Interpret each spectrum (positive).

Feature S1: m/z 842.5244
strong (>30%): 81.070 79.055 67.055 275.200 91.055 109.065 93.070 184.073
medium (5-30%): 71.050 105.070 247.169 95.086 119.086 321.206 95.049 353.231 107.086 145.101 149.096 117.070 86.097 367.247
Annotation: Small ions: 109.065 C7H9O+, 105.070 C8H9+, 93.070 C7H9+, 91.055 C7H7+, 81.070 C6H9+, 79.055 C6H7+, 71.050 C4H7O+, 67.055 C5H7+. Possible markers: 91.055 (benzyl or tropylium). Eluted at 15.1 min.

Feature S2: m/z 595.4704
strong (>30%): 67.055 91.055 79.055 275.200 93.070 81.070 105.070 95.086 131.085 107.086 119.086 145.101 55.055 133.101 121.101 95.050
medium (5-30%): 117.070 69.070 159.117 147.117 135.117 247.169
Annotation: Tentative composition C39H63O4+. Eluted at 14.9 min.

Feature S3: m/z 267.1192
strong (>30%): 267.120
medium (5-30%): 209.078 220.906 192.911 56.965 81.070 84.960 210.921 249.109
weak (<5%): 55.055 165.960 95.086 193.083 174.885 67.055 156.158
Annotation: Mass differences fit H2O to 249.109. Tentative composition C12H20NaO5+. Eluted at 9.6 min.

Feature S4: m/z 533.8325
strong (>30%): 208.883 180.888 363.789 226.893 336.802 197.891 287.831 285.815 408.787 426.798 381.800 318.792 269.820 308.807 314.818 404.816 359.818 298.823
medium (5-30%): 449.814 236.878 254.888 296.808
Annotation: Likely inorganic or metal-containing ion. Eluted at 19.0 min.

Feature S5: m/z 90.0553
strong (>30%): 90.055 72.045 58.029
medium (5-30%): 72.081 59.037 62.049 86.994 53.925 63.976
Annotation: Mass differences fit H2O to 72.045, CH4O to 58.029. C3H8NO2+; most likely C3H7NO2 as [M+H]+. No structure assigned. Eluted at 14.2 min.
Possible structures for C3H7NO2 [M+H]+ (probability): Alanine, CC(N)C(=O)O (0.22); methoxyacetamide, COCC(N)=O (0.03); 2-aminocyclopropane-1,1-diol, NC1CC1(O)O (0.03); none of these (0.72)

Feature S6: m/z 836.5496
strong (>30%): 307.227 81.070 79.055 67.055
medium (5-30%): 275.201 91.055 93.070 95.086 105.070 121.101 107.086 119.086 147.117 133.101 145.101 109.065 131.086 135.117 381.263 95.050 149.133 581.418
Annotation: Small ions: 121.101 C9H13+, 105.070 C8H9+, 95.086 C7H11+, 93.070 C7H9+, 91.055 C7H7+, 81.070 C6H9+, 79.055 C6H7+, 67.055 C5H7+. Possible markers: 91.055 (benzyl or tropylium). Eluted at 18.1 min.

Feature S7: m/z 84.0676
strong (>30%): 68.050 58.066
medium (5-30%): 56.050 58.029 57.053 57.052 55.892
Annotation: Small ions: 68.050 C4H6N+, 56.050 C3H6N+. Eluted at 16.1 min.

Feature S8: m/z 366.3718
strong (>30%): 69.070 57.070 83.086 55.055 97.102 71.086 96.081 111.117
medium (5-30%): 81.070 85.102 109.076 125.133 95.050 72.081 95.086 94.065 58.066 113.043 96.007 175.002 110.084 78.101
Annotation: C24H48NO+; most likely C24H47NO as [M+H]+. No structure assigned. Eluted at 16.6 min.

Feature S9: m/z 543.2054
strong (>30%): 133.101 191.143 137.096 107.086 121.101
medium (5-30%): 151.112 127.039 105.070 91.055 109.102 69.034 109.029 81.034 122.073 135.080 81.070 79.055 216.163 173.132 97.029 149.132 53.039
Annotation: C25H35O13+; most likely C25H34O13 as [M+H]+. No structure assigned. Eluted at 9.1 min.
Possible structures for C25H34O13 [M+H]+ (probability): CC1=CC(=O)CC(C)(C)C1C=CC(C)OC1OC(COC(=O)CC(=O)O)C(O)C(OC(=O)CC(=O)O)C1O (in silico) (0.11); none of these (0.89)

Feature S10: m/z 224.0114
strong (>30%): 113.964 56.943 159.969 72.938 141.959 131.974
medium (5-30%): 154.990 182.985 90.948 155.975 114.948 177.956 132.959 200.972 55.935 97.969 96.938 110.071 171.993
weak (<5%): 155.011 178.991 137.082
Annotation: Likely inorganic or metal-containing ion. Eluted at 19.2 min.

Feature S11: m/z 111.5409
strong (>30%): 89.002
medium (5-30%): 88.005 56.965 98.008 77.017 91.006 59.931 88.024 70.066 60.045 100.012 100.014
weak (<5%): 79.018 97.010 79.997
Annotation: No annotation. Eluted at 11.9 min.

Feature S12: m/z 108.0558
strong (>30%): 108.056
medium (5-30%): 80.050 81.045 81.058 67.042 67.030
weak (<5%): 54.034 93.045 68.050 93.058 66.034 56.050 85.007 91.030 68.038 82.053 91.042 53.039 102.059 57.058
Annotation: Mass differences fit HCN to 81.045. The ion is C5H6N3+. Eluted at 15.7 min.

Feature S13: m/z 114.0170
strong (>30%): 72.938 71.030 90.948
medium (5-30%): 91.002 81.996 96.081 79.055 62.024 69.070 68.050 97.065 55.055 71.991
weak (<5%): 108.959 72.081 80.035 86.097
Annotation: Unassigned. Eluted at 10.6 min.

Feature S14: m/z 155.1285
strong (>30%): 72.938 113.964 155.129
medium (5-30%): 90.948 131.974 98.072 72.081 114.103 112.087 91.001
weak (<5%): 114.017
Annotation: Tentative composition C7H15N4+. The call may need more than this one scan. Some main peaks are unassigned, so the spectrum may be mixed. Eluted at 14.1 min.

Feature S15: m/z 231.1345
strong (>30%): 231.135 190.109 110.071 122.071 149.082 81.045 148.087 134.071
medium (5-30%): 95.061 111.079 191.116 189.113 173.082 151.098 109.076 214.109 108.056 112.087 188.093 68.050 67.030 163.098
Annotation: Mass differences fit NH3 to 214.109. Tentative composition C11H15N6+. Eluted at 17.9 min.

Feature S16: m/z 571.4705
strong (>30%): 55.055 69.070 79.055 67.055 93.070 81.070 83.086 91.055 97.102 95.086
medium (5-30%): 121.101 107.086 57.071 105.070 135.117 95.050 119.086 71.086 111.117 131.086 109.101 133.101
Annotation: Tentative composition C37H63O4+. Eluted at 9.0 min.

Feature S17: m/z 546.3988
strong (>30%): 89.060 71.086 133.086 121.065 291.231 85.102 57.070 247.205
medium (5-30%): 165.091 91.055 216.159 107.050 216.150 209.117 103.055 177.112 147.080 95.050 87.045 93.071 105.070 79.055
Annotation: [M+NH4]+ of C29H52O8; a weak lead is CCCCCCCCCc1ccc(OCCOCCOCCOCCOCCOCCOCCO)cc1 or something close to it. Eluted at 16.3 min.
Possible structures for C29H52O8 [M+NH4]+ (probability): CCCCCCCCCc1ccc(OCCOCCOCCOCCOCCOCCOCCO)cc1 (0.46); CCCCCCC(C)(C)c1ccc(OCCOCCOCCOCCOCCOCCOCCO)cc1 (0.09); CCC(C)CCC(CC)c1ccc(OCCOCCOCCOCCOCCOCCOCCO)cc1 (0.04); none of these (0.41)

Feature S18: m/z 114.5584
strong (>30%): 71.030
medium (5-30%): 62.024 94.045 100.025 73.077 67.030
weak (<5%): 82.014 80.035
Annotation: No annotation. Eluted at 13.9 min.

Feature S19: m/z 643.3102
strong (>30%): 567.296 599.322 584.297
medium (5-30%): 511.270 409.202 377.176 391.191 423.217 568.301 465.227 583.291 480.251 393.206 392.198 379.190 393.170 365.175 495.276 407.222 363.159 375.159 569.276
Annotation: Mass differences fit CO2 to 599.322, C2H4O2 to 583.291, C5H8O4 to 511.270. Eluted at 18.3 min.

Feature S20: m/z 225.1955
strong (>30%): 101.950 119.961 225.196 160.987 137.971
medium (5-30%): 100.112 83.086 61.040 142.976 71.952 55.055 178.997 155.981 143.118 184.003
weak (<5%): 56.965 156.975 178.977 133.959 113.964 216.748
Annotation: The ion is C13H25N2O+. Some main peaks are unassigned, so the spectrum may be mixed. Eluted at 11.9 min.

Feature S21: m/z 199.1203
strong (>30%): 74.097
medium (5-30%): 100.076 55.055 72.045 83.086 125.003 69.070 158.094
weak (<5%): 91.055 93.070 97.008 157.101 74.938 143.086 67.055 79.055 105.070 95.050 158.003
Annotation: Small ions: 100.076 C5H10NO+, 83.086 C6H11+, 74.097 C4H12N+, 72.045 C3H6NO+, 69.070 C5H9+, 55.055 C4H7+. Candidate ion formulas, none certain: C6H20N2O3P+ 0.19. Eluted at 13.7 min.

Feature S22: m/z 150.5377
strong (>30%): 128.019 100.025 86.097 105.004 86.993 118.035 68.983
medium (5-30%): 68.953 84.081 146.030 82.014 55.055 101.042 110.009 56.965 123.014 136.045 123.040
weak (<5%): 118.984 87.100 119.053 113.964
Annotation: No confident match or formula. Eluted at 8.3 min.

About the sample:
Sample origin: Arabidopsis thaliana
Instrument: Q Exactive
Material: leaves
Treatment: wounding
Time: 6 h after wounding
Method: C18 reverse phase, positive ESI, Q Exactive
Extract: methanol-water (1:1)
Genotype: wild type (Col)
Setting: ambient light
Dataset: Athaliana WT mutant 0-6h positive mode
